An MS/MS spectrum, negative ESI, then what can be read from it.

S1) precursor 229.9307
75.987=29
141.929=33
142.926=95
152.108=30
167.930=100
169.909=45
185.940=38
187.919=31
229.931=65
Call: Likely inorganic or metal-containing ion. Elutes at 6.0 min. Energy setting: 40.

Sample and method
Species: Mus musculus
Instrument: Thermo Q Exactive HF hybrid Orbitrap
Genotype: Shank3b knockout
Material: anterior cingulate cortex
Sample metadata: sample source: Anterior Cingulate Cortex; chromatography: Reversed phase; Thermo Hypersil GOLD aQ (100 x 2.1mm,1.9um)
Project: Metabolic analysis of Anterior Cingulate Cortex in two Autism Spectrum Disorder mouse models
